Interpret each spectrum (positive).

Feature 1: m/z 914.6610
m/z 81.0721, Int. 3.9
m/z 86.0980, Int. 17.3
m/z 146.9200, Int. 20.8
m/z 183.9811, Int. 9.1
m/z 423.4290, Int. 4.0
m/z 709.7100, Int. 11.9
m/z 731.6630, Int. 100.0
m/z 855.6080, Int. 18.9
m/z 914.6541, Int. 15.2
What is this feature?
Tentatively the lipid PC 44:5 (C52H94NO8P, [M+Na]+). Confidence 0.57. Elutes at 1824 s.
Peaks:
709.7100: C49H91NO+•
855.6080: C49H87NNaO7P+•
914.6541: C52H94NNaO8P+ (precursor)

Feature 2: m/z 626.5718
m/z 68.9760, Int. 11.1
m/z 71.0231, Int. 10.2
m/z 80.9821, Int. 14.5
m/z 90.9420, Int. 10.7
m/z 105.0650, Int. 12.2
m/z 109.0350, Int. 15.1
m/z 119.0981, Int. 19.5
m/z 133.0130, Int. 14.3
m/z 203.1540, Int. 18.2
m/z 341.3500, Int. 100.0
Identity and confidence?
Ion formula probably C38H76NO5+. Some main peaks are unassigned, so the spectrum may be mixed. Elutes at 1826 s.

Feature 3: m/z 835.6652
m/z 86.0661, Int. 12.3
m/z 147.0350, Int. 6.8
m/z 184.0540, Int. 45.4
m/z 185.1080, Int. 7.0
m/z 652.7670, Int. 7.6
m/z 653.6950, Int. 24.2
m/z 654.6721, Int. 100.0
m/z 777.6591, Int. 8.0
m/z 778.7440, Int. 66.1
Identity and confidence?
Likely the lipid SM 42:2;O2 (C47H93N2O6P, [M+Na]+). This scan alone may not settle the call. Confidence 0.88. Elutes at 1827 s.
Peaks:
654.6721: C42H88NO3+

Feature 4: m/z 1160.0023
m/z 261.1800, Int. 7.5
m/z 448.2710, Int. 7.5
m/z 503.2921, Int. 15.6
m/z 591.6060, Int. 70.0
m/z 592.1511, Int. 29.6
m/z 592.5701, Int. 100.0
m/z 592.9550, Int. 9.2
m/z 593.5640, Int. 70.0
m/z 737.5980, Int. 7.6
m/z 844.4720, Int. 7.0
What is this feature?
Ion formula probably C70H136NaO10+. Another ion of the same compound would help confirm this. Some main peaks are unassigned, so the spectrum may be mixed. Elutes at 1821 s.

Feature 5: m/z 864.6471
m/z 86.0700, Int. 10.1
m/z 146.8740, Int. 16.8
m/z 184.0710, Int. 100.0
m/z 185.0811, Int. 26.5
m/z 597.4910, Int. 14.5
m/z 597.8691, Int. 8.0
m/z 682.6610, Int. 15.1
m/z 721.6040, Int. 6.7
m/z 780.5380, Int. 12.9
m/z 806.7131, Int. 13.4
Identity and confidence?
Ion formula C50H91NO8P+; adduct and structure open. Elutes at 1823 s.

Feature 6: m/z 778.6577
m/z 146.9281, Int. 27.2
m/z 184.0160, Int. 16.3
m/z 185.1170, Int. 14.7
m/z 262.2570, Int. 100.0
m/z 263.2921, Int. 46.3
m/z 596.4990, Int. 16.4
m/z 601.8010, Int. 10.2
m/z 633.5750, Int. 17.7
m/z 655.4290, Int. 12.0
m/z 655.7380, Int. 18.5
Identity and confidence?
Ion formula probably C47H88NO7+. This scan alone may not settle the call. Some main peaks are unassigned, so the spectrum may be mixed. Elutes at 1825 s.

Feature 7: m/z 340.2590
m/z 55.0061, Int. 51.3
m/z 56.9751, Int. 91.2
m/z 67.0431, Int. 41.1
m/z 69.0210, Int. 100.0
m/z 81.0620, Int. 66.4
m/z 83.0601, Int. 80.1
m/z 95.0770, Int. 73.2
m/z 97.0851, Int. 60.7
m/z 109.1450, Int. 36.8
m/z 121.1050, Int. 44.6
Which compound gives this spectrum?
Unknown. Elutes at 1825 s.

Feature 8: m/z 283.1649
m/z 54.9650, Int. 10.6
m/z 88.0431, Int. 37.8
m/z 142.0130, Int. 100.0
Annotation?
Ion formula probably C14H23N2O4+. This scan alone may not settle the call. Confidence 0.72. Elutes at 1824 s.
Peaks:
142.0130: C5H4NO4+
Ranked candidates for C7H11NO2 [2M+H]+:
1-morpholin-4-ylprop-2-en-1-one, C=CC(=O)N1CCOCC1, p=0.24
other, p=0.76

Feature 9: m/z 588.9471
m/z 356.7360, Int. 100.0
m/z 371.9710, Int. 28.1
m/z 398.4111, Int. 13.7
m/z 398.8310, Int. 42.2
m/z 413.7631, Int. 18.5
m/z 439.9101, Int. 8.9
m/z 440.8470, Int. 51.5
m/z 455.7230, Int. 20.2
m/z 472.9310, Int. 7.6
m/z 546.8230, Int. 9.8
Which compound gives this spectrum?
Likely inorganic or metal-containing ion. Confidence 0.65. Elutes at 1827 s.

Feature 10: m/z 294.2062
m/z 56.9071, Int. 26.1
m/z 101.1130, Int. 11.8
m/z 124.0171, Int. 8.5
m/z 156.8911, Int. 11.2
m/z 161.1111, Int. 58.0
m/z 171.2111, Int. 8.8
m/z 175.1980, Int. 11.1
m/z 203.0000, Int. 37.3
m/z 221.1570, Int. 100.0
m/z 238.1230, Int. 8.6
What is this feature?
Ion formula probably C17H28NO3+. Some main peaks are unassigned, so the spectrum may be mixed. Elutes at 1828 s.

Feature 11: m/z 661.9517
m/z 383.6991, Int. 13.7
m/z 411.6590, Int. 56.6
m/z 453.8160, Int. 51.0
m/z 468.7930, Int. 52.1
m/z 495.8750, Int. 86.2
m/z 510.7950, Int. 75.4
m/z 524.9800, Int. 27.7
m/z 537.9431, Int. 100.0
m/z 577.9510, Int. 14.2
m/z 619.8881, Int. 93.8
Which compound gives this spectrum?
Likely inorganic or metal-containing ion. Confidence 0.65. Elutes at 1822 s.

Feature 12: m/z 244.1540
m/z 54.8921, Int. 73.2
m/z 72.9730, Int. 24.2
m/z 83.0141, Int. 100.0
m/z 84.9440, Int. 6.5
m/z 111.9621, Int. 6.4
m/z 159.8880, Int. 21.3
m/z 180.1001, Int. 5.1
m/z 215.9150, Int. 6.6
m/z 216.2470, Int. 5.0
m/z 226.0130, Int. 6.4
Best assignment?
Ion formula probably C12H22NO4+. This scan alone may not settle the call. Elutes at 1826 s.

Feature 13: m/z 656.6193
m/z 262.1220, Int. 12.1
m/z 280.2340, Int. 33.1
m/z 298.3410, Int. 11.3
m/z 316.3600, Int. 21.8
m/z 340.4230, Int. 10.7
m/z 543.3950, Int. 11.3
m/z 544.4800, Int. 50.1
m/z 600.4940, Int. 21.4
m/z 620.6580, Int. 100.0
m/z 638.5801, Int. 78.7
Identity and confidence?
Ion formula probably C40H82NO5+. Some main peaks are unassigned, so the spectrum may be mixed. Elutes at 1823 s.

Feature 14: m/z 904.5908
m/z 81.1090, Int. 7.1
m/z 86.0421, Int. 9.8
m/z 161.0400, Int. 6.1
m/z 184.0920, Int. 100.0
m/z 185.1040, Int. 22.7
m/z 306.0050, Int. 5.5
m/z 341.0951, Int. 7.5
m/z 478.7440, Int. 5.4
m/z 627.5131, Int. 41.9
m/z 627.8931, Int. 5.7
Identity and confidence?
Ion formula probably C47H87NO13P+. Some main peaks are unassigned, so the spectrum may be mixed. Elutes at 1823 s.

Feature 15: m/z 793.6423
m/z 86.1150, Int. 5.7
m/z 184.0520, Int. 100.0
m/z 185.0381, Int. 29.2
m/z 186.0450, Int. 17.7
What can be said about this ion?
Ion C43H90N2O8P+, likely [M+NH4]+ of C43H86NO8P; structure open. Likely class: Glycerophospholipids. This scan alone may not settle the call. Confidence 0.84. Elutes at 1828 s.

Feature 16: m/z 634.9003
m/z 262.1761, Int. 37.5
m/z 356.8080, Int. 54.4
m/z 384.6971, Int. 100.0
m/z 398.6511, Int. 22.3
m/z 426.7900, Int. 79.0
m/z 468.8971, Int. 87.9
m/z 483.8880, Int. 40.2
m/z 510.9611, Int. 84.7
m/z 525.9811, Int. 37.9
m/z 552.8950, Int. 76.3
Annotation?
Likely inorganic or metal-containing ion. Confidence 0.65. Elutes at 1823 s.

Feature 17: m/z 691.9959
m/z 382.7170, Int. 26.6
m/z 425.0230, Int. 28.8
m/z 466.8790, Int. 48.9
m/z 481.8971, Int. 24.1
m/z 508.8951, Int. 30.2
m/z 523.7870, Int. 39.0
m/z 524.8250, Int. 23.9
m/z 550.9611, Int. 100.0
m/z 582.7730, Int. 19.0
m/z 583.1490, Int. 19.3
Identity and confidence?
Likely inorganic or metal-containing ion. Confidence 0.65. Elutes at 1828 s.

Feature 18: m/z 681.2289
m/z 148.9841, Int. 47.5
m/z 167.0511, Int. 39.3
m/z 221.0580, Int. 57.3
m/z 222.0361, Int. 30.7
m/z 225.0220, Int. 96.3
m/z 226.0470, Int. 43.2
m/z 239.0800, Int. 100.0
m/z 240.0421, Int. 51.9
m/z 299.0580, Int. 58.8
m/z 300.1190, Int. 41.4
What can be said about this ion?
Likely siloxane background ion. This scan alone may not settle the call. Confidence 0.93. Elutes at 1827 s.

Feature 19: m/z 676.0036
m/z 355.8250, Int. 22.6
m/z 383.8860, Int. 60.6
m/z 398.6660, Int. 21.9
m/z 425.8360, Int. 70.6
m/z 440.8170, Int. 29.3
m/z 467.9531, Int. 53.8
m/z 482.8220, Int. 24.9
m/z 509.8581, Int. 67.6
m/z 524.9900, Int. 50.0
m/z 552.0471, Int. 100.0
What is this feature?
Likely inorganic or metal-containing ion. Confidence 0.65. Elutes at 1824 s.

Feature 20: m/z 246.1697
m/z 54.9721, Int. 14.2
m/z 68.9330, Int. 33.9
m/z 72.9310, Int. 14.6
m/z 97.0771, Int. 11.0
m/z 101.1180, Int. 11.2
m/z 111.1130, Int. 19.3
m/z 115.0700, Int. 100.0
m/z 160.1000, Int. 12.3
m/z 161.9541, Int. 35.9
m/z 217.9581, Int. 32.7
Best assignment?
Ion formula probably C12H24NO4+. Some main peaks are unassigned, so the spectrum may be mixed. Elutes at 1824 s.

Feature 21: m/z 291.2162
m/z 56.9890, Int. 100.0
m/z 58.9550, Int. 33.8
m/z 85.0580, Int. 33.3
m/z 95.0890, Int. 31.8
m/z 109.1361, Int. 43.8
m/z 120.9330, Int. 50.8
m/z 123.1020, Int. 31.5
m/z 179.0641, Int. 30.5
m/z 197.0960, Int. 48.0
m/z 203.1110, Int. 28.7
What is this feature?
Unknown. Elutes at 1826 s.

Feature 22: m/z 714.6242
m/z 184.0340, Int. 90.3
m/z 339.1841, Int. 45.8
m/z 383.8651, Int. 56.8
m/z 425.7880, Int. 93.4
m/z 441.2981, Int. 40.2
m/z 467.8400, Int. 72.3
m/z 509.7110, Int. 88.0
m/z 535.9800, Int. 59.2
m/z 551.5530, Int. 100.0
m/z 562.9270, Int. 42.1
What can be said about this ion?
Ion formula probably C42H84NO7+. Some main peaks are unassigned, so the spectrum may be mixed. Elutes at 1827 s.

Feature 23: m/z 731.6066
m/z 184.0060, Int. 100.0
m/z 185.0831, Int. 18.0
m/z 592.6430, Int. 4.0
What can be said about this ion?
Ion formula probably C41H84N2O6P+. Elutes at 1824 s.

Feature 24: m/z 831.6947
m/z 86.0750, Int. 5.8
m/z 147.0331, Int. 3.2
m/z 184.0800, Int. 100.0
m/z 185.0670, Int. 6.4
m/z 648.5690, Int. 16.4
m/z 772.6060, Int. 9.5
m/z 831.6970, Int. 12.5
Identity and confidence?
Ion formula probably C47H96N2O7P+. This scan alone may not settle the call. Elutes at 1825 s.

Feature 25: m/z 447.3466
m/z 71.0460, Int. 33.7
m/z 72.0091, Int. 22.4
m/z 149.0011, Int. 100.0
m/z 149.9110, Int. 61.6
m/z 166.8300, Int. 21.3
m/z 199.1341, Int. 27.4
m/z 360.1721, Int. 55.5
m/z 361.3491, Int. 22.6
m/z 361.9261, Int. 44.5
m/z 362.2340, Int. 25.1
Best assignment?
Ion formula probably C28H47O4+. Some main peaks are unassigned, so the spectrum may be mixed. Elutes at 1824 s.

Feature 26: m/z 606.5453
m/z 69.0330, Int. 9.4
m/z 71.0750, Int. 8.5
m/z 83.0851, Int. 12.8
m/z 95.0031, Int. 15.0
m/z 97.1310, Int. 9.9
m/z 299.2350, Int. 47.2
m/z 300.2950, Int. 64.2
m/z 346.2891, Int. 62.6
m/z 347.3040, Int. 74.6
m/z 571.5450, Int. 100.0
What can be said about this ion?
No confident match or formula. Elutes at 1825 s.

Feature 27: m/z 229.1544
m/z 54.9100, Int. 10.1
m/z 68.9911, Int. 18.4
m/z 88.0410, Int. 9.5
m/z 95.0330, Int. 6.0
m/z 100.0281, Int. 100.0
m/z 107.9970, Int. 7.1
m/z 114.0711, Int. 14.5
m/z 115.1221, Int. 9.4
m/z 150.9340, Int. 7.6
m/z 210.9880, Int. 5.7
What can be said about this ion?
Ion formula probably C11H21N2O3+. This scan alone may not settle the call. Elutes at 1825 s.

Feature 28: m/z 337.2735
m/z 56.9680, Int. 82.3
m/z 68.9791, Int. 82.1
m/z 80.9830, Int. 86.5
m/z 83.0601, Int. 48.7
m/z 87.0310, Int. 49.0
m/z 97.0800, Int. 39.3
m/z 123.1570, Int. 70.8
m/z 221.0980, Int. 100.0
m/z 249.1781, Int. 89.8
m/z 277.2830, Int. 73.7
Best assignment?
Ion formula probably C21H37O3+. May be an in-source fragment. Some main peaks are unassigned, so the spectrum may be mixed. Elutes at 1824 s.

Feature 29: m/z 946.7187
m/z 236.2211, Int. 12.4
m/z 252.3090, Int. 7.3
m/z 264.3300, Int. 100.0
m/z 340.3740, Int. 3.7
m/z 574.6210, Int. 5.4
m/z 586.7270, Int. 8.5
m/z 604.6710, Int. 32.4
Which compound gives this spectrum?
Ion formula probably C52H100NO13+. This scan alone may not settle the call. Some main peaks are unassigned, so the spectrum may be mixed. Elutes at 1826 s.

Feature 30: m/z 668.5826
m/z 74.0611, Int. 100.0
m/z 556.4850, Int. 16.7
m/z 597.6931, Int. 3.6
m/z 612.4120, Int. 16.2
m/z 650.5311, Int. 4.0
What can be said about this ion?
Ion formula probably C40H78NO6+. Elutes at 1827 s.

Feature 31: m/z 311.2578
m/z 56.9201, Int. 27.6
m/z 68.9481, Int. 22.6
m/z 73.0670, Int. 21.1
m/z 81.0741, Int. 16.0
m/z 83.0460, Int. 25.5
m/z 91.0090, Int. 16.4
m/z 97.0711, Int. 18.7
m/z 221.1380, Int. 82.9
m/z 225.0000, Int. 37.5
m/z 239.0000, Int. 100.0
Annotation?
Ion formula probably C19H35O3+. Some main peaks are unassigned, so the spectrum may be mixed. Elutes at 1825 s.

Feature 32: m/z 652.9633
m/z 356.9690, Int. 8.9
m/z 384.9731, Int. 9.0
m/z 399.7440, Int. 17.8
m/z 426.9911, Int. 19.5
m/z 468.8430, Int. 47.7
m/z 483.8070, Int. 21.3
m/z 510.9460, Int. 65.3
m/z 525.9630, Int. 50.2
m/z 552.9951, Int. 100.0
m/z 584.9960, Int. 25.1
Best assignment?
Likely inorganic or metal-containing ion. Confidence 0.65. Elutes at 1826 s.

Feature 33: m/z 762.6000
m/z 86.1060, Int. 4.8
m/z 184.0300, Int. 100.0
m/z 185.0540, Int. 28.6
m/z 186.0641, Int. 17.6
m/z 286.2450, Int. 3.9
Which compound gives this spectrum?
Likely the lipid PC 34:0 (C42H84NO8P, [M+H]+). Confidence 0.79. Elutes at 1827 s.

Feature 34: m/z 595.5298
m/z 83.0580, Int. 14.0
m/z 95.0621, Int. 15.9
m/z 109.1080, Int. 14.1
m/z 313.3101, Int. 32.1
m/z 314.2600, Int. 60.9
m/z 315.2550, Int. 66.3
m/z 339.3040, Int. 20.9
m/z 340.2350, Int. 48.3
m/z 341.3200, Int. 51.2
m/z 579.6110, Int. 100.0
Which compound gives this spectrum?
Ion formula C37H71O5+; adduct and structure open. This scan alone may not settle the call. Some main peaks are unassigned, so the spectrum may be mixed. Elutes at 1826 s.

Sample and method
Organism: Homo sapiens
Mass spectrometer: Orbitrap Eclipse
Preparation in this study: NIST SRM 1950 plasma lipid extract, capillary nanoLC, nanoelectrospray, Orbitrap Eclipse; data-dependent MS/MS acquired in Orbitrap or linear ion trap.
Sample: method: MS/MS in quadrupole linear ion trap; material: plasma (NIST SRM 1950 reference material)
Dataset: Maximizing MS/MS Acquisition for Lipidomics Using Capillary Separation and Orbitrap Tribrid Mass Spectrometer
Tags: lipidomics, nanoLC, tribrid instrument
Repository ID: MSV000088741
